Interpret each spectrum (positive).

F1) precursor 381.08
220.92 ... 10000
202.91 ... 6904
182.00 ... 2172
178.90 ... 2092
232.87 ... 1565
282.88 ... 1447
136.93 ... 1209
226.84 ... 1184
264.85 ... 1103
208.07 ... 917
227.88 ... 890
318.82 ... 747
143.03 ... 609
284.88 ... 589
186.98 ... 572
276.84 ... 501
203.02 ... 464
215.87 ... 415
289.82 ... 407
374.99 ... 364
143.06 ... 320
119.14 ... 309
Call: Likely inorganic or metal-containing ion. Estimated probability 0.65. Elutes at 3.7 min.

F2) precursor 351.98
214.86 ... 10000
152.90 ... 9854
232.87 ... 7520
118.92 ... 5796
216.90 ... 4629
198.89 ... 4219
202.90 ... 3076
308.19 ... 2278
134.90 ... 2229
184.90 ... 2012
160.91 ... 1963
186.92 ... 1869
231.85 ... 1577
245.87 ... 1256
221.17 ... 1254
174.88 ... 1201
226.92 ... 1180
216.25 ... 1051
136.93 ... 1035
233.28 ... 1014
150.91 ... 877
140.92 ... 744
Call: Likely inorganic or metal-containing ion. Estimated probability 0.65. Elutes at 3.9 min.

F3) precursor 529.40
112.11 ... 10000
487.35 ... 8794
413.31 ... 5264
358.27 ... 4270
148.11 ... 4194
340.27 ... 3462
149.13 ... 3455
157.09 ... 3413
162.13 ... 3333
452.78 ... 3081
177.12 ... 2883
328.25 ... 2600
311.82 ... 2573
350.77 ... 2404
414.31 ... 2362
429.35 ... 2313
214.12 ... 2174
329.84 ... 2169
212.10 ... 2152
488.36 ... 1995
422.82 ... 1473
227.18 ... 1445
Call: The ion is C32H53N2O4+. Elutes at 3.9 min.

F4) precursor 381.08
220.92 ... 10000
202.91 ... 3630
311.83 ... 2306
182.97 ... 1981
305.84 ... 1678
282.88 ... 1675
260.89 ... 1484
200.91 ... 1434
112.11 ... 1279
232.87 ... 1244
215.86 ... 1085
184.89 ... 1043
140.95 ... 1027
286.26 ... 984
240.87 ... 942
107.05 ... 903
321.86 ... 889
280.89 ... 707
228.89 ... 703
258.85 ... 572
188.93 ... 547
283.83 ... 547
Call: Likely inorganic or metal-containing ion. Estimated probability 0.65. Elutes at 4.2 min.

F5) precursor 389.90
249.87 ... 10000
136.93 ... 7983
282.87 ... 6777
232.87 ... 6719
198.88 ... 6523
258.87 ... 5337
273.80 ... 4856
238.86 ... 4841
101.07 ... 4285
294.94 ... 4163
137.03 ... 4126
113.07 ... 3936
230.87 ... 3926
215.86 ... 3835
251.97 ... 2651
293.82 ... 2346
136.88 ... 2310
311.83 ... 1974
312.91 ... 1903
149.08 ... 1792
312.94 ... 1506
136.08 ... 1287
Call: Likely inorganic or metal-containing ion. Estimated probability 0.65. Elutes at 4.2 min.

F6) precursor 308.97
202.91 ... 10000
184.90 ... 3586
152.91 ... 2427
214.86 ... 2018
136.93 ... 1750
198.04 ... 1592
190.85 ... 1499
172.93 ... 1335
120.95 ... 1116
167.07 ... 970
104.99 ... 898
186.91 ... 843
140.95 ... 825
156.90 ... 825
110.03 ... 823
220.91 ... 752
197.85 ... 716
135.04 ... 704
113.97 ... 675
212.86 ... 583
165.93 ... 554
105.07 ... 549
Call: Likely inorganic or metal-containing ion. Estimated probability 0.65. Elutes at 4.4 min.

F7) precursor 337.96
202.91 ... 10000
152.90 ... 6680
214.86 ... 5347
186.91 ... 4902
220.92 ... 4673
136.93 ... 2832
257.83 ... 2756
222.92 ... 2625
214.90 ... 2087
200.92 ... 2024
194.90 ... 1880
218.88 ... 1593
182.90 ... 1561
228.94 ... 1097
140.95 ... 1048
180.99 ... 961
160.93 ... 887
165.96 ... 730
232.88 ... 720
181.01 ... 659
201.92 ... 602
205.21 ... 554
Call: Likely inorganic or metal-containing ion. Estimated probability 0.65. Elutes at 4.5 min.

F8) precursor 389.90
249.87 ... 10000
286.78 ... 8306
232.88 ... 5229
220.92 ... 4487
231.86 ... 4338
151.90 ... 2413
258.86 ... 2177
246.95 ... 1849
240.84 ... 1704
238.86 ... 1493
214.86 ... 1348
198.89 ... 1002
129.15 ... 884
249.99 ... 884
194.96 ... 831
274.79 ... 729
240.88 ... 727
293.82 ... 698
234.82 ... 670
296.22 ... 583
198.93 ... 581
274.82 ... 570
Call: Likely inorganic or metal-containing ion. Estimated probability 0.65. Elutes at 4.6 min.

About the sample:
Source: Homo sapiens
Mass spectrometer: 6530 QTOF
Time: 3 h
Title: sildenafil human invitro metabolites as time
Accession: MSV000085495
